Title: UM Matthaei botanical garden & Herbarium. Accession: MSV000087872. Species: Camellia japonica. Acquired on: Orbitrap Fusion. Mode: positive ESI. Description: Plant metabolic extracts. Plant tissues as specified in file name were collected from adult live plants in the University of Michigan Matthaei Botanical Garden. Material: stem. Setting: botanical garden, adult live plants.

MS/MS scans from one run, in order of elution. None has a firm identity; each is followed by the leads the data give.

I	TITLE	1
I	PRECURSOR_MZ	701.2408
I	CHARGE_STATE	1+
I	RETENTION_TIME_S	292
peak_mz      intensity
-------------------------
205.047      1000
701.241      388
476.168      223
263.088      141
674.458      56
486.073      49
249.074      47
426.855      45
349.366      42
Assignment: Ion formula probably C33H42NaO15+. Estimated probability 0.73.
Peaks: 205.047 C9H10NaO4+; 249.074 C11H14NaO5+; 263.088 C12H16NaO5+; 701.241 C33H42NaO15+ precursor

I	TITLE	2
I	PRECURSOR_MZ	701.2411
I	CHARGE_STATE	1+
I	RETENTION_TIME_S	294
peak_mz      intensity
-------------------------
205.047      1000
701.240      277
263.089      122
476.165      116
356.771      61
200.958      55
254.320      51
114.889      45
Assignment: Ion formula probably C33H42NaO15+. Estimated probability 0.73.
Peaks: 205.047 C9H10NaO4+; 263.089 C12H16NaO5+; 476.165 C22H29NaO10+•; 701.240 C33H42NaO15+ precursor

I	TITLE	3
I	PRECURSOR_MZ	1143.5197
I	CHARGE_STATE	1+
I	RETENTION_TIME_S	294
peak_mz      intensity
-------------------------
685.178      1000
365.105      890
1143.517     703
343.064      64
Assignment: [M+Na]+ of C53H84O25; a weak lead is Saponarioside G, CC1(C)CCC2(C(=O)OC3OC(COC4OC(CO)C(O)C(O)C4O)C(O)C(OC4OC(CO)C(O)C(O)C4O)C3O)C(O)CC3(C)C(=CCC4C5(C)CCC(OC6OCC(O)C(O)C6O)C(C)(C(=O)O)C5CCC43C)C2C1 or something close to it. Estimated probability 0.54.
Chance of each structure for C53H84O25 [M+Na]+: Saponarioside G, CC1(C)CCC2(C(=O)OC3OC(COC4OC(CO)C(O)C(O)C4O)C(O)C(OC4OC(CO)C(O)C(O)C4O)C3O)C(O)CC3(C)C(=CCC4C5(C)CCC(OC6OCC(O)C(O)C6O)C(C)(C(=O)O)C5CCC43C)C2C1, p=6%; CC1(CO)CCC2(C(=O)OC3OC(COC4OCC(O)C(O)C4O)C(O)C(OC4OC(CO)C(O)C(O)C4O)C3O)CCC3(C)C(=CCC4C5(C)CCC(OC6OC(CO)C(O)C(O)C6O)C(C)(C(=O)O)C5CCC43C)C2C1, p=3%; CC1OC(OC2C(OC(=O)C34CCC(C)(C)CC3C3=CCC5C6(C)CC(O)C(OC7OC(CO)C(O)C(OC8OC(CO)C(O)C(O)C8O)C7O)C(C)(C(=O)O)C6CCC5(C)C3(C)CC4O)OCC(O)C2O)C(O)C(O)C1O, p=3%; not listed, p=88%
Peaks: 343.064 C12H16NaO10+; 365.105 C12H22NaO11+; 685.178 C24H38NaO21+; 1143.517 C53H84NaO25+ precursor

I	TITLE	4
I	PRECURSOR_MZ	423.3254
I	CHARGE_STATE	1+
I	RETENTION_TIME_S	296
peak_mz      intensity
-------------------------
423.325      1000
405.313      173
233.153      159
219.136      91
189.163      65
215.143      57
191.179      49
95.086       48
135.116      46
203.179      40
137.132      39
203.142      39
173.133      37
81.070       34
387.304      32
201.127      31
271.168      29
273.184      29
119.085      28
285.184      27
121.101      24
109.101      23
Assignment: The ion is C29H43O2+. May be an in-source fragment. Estimated probability 1.00.
Peaks: 81.070 C6H9+; 95.086 C7H11+; 109.101 C8H13+; 119.085 C9H11+; 121.101 C9H13+; 135.116 C10H15+; 173.133 C13H17+; 191.179 C14H23+; 201.127 C14H17O+; 203.142 C14H19O+; 203.179 C15H23+; 215.143 C15H19O+; 233.153 C15H21O2+; 273.184 C18H25O2+; 285.184 C19H25O2+; 387.304 C29H39+; 423.325 C29H43O2+ precursor

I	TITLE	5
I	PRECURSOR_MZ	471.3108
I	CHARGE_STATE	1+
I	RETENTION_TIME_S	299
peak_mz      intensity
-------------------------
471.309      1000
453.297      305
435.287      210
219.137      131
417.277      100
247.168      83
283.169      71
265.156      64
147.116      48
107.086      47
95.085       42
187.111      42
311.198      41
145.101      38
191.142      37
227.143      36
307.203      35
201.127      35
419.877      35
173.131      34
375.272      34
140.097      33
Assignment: Ion formula probably C29H43O5+.

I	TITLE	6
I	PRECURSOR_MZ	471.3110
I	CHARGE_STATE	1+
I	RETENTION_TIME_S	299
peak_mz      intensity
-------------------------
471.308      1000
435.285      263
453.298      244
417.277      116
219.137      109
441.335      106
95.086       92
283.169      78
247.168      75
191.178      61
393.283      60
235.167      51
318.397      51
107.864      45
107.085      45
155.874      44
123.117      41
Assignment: Ion formula probably C29H43O5+.

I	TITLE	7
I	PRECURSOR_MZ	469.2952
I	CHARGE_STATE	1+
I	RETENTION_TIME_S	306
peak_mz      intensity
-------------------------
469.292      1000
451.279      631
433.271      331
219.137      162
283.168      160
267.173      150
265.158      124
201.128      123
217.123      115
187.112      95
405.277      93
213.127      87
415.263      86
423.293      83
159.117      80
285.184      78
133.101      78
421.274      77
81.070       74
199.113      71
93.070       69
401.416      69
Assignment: Losses from the precursor: 3 H2O to 415.263. Low-mass fragments fit 159.117 C12H15+, 133.101 C10H13+, 93.070 C7H9+, 81.070 C6H9+. No formula scored well. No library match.

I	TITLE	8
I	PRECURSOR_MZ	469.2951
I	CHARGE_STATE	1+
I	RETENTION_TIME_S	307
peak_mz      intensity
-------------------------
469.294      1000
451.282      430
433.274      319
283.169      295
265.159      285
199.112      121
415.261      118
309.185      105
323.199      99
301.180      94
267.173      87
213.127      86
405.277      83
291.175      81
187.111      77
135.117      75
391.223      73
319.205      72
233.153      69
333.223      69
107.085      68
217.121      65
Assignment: The ion is C29H41O5+. Estimated probability 0.94.
Peaks: 107.085 C8H11+; 135.117 C10H15+; 187.111 C13H15O+; 199.112 C14H15O+; 213.127 C15H17O+; 233.153 C15H21O2+; 265.159 C19H21O+; 283.169 C19H23O2+; 291.175 C21H23O+; 301.180 C19H25O3+; 309.185 C21H25O2+; 319.205 C23H27O+; 333.223 C24H29O+; 405.277 C28H37O2+; 433.274 C29H37O3+; 469.294 C29H41O5+ precursor

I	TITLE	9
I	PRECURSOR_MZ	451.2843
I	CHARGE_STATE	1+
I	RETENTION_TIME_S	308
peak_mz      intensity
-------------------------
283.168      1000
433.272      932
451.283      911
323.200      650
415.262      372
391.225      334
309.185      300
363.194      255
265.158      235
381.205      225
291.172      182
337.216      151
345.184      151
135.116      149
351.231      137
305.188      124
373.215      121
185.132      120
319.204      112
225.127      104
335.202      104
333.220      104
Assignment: The ion is C29H39O4+. A better scan would help confirm this. Estimated probability 0.94.
Peaks: 135.116 C10H15+; 185.132 C14H17+; 225.127 C16H17O+; 265.158 C19H21O+; 283.168 C19H23O2+; 309.185 C21H25O2+; 319.204 C23H27O+; 323.200 C22H27O2+; 333.220 C24H29O+; 335.202 C23H27O2+; 337.216 C23H29O2+; 351.231 C24H31O2+; 363.194 C24H27O3+; 373.215 C26H29O2+; 381.205 C24H29O4+; 415.262 C29H35O2+; 433.272 C29H37O3+; 451.283 C29H39O4+ precursor

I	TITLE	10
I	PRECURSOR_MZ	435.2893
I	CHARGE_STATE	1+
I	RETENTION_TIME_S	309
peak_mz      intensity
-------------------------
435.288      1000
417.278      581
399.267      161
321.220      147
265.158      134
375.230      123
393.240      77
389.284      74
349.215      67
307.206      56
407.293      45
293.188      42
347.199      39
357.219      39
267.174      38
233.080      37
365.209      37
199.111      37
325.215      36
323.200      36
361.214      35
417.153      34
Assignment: Ion formula probably C29H39O3+. Estimated probability 0.79.
Peaks: 265.158 C19H21O+; 267.174 C19H23O+; 307.206 C22H27O+; 321.220 C23H29O+; 323.200 C22H27O2+; 325.215 C22H29O2+; 349.215 C24H29O2+; 389.284 C28H37O+; 399.267 C29H35O+; 417.278 C29H37O2+; 435.288 C29H39O3+ precursor

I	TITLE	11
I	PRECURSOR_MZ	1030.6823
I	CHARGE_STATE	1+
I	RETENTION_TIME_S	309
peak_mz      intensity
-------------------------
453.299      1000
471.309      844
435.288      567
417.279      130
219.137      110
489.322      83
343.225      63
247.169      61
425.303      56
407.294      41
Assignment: Likely formula C29H46O7 ([2M+NH4]+, ion C58H96NO14+). Another ion of the same compound would help confirm this. Estimated probability 0.82.
Peaks: 219.137 C14H19O2+; 247.169 C16H23O2+; 407.294 C28H39O2+; 417.279 C29H37O2+; 435.288 C29H39O3+; 453.299 C29H41O4+; 471.309 C29H43O5+; 489.322 C29H45O6+

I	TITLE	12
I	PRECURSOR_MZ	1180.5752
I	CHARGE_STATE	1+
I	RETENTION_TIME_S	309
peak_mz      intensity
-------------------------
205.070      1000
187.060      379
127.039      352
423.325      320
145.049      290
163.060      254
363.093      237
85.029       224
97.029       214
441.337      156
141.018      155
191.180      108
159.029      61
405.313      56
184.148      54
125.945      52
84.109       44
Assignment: Likely formula C55H86O26 ([M+NH4]+, ion C55H90NO26+). Estimated probability 0.89.
Peaks: 85.029 C4H5O2+; 97.029 C5H5O2+; 127.039 C6H7O3+; 141.018 C6H5O4+; 145.049 C6H9O4+; 159.029 C6H7O5+; 163.060 C6H11O5+; 187.060 C8H11O5+; 191.180 C14H23+; 205.070 C8H13O6+; 363.093 C14H19O11+; 423.325 C29H43O2+; 441.337 C29H45O3+

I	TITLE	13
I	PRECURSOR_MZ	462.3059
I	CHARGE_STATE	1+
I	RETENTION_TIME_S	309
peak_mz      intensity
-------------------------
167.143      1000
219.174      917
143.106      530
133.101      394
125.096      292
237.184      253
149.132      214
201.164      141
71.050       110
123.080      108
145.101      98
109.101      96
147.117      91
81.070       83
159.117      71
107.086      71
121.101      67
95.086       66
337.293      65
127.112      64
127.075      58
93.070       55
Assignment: Likely formula C23H40O8 ([M+NH4]+, ion C23H44NO8+). Estimated probability 0.81.
Peaks: 71.050 C4H7O+; 81.070 C6H9+; 93.070 C7H9+; 95.086 C7H11+; 107.086 C8H11+; 109.101 C8H13+; 121.101 C9H13+; 123.080 C8H11O+; 125.096 C8H13O+; 127.075 C7H11O2+; 127.112 C8H15O+; 133.101 C10H13+; 143.106 C8H15O2+; 145.101 C11H13+; 147.117 C11H15+; 149.132 C11H17+; 159.117 C12H15+; 167.143 C11H19O+; 201.164 C15H21+; 219.174 C15H23O+; 237.184 C15H25O2+

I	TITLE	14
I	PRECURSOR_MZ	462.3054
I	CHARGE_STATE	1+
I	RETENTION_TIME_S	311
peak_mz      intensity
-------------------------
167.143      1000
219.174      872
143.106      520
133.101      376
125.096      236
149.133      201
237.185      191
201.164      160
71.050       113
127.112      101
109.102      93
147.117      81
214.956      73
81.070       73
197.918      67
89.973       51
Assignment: Likely formula C23H40O8 ([M+NH4]+, ion C23H44NO8+). Estimated probability 0.80.
Peaks: 71.050 C4H7O+; 81.070 C6H9+; 109.102 C8H13+; 125.096 C8H13O+; 127.112 C8H15O+; 133.101 C10H13+; 143.106 C8H15O2+; 147.117 C11H15+; 149.133 C11H17+; 167.143 C11H19O+; 201.164 C15H21+; 219.174 C15H23O+; 237.185 C15H25O2+

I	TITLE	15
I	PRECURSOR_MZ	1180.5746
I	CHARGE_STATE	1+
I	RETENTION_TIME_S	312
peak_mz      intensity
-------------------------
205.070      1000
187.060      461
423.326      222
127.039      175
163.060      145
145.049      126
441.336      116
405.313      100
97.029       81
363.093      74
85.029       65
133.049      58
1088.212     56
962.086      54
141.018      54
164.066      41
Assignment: Likely formula C55H86O26 ([M+NH4]+, ion C55H90NO26+). Estimated probability 0.89.
Peaks: 85.029 C4H5O2+; 97.029 C5H5O2+; 127.039 C6H7O3+; 133.049 C5H9O4+; 141.018 C6H5O4+; 145.049 C6H9O4+; 163.060 C6H11O5+; 187.060 C8H11O5+; 205.070 C8H13O6+; 363.093 C14H19O11+; 423.326 C29H43O2+; 441.336 C29H45O3+

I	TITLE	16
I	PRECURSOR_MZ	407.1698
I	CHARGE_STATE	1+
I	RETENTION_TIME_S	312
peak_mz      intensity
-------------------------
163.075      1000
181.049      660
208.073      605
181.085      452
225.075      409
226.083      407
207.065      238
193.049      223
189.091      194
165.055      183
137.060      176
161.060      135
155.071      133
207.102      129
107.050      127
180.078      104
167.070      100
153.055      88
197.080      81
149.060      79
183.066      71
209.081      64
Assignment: [M+H]+ of C21H26O8; a weak lead is COc1cc(CCCO)ccc1OC(CO)C(=O)c1cc(OC)c(O)c(OC)c1 or something close to it. Estimated probability 0.51.
Chance of each structure for C21H26O8 [M+H]+: COc1cc(CCCO)ccc1OC(CO)C(=O)c1cc(OC)c(O)c(OC)c1, p=38%; not listed, p=62%
Peaks: 107.050 C7H7O+; 137.060 C8H9O2+; 149.060 C9H9O2+; 153.055 C8H9O3+; 155.071 C8H11O3+; 161.060 C10H9O2+; 163.075 C10H11O2+; 165.055 C9H9O3+; 167.070 C9H11O3+; 180.078 C10H12O3+•; 181.049 C9H9O4+; 181.085 C10H13O3+; 183.066 C9H11O4+; 189.091 C12H13O2+; 193.049 C10H9O4+; 207.065 C11H11O4+; 207.102 C12H15O3+; 208.073 C11H12O4+•; 209.081 C11H13O4+; 225.075 C11H13O5+; 226.083 C11H14O5+•

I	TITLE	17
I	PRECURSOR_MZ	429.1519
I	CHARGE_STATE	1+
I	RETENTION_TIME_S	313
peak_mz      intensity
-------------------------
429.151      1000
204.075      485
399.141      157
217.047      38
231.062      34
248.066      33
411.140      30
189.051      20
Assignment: Tentatively COc1cc(CCCO)ccc1OC(CO)C(=O)c1cc(OC)c(O)c(OC)c1 (C21H26O8, [M+Na]+). Estimated probability 0.52.
Chance of each structure for C21H26O8 [M+Na]+: COc1cc(CCCO)ccc1OC(CO)C(=O)c1cc(OC)c(O)c(OC)c1, p=52%; not listed, p=48%
Peaks: 204.075 C10H13NaO3+•; 217.047 C10H10NaO4+; 231.062 C11H12NaO4+; 399.141 C20H24NaO7+; 429.151 C21H26NaO8+ precursor

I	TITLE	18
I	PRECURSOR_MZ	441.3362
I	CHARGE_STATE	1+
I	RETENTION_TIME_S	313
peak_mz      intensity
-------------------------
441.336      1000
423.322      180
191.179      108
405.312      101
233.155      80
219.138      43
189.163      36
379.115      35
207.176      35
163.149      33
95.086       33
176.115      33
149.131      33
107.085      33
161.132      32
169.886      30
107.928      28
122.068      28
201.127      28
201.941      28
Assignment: The ion is C29H45O3+.

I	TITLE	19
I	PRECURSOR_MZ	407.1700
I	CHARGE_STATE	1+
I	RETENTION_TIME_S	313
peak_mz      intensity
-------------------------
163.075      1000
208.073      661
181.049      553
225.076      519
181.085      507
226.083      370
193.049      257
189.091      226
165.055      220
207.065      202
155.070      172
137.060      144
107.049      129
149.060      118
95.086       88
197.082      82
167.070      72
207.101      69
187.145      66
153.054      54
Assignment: [M+H]+ of C21H26O8; a weak lead is COc1cc(CCCO)ccc1OC(CO)C(=O)c1cc(OC)c(O)c(OC)c1 or something close to it. Estimated probability 0.51.
Chance of each structure for C21H26O8 [M+H]+: COc1cc(CCCO)ccc1OC(CO)C(=O)c1cc(OC)c(O)c(OC)c1, p=38%; not listed, p=62%
Peaks: 95.086 C7H11+; 107.049 C7H7O+; 137.060 C8H9O2+; 149.060 C9H9O2+; 153.054 C8H9O3+; 155.070 C8H11O3+; 163.075 C10H11O2+; 165.055 C9H9O3+; 167.070 C9H11O3+; 181.049 C9H9O4+; 181.085 C10H13O3+; 189.091 C12H13O2+; 193.049 C10H9O4+; 197.082 C10H13O4+; 207.065 C11H11O4+; 208.073 C11H12O4+•; 225.076 C11H13O5+

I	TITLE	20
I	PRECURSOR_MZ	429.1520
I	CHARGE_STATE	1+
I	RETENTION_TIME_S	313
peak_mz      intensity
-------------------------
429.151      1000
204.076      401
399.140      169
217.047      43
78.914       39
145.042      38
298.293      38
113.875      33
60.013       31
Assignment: Tentatively COc1cc(CCCO)ccc1OC(CO)C(=O)c1cc(OC)c(O)c(OC)c1 (C21H26O8, [M+Na]+). Estimated probability 0.50.
Chance of each structure for C21H26O8 [M+Na]+: COc1cc(CCCO)ccc1OC(CO)C(=O)c1cc(OC)c(O)c(OC)c1, p=50%; not listed, p=50%
Peaks: 204.076 C10H13NaO3+•; 217.047 C10H10NaO4+; 399.140 C20H24NaO7+; 429.151 C21H26NaO8+ precursor

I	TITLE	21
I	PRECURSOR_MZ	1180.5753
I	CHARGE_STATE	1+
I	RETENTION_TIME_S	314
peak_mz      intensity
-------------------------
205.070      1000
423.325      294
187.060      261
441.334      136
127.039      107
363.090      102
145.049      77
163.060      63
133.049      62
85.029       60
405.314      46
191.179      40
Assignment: Likely formula C55H86O26 ([M+NH4]+, ion C55H90NO26+). Estimated probability 0.89.
Peaks: 85.029 C4H5O2+; 127.039 C6H7O3+; 133.049 C5H9O4+; 145.049 C6H9O4+; 163.060 C6H11O5+; 187.060 C8H11O5+; 191.179 C14H23+; 205.070 C8H13O6+; 363.090 C24H13NO3+•; 405.314 C29H41O+; 423.325 C29H43O2+

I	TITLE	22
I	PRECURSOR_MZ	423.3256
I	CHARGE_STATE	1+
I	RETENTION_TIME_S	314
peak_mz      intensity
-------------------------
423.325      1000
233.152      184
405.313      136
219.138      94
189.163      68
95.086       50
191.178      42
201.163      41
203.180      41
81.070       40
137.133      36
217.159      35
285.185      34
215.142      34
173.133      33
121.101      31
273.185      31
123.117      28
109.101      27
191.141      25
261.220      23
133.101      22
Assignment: The ion is C29H43O2+. Estimated probability 1.00.
Peaks: 81.070 C6H9+; 95.086 C7H11+; 109.101 C8H13+; 121.101 C9H13+; 123.117 C9H15+; 133.101 C10H13+; 137.133 C10H17+; 173.133 C13H17+; 189.163 C14H21+; 201.163 C15H21+; 203.180 C15H23+; 217.159 C15H21O+; 219.138 C14H19O2+; 273.185 C18H25O2+; 285.185 C19H25O2+; 423.325 C29H43O2+ precursor
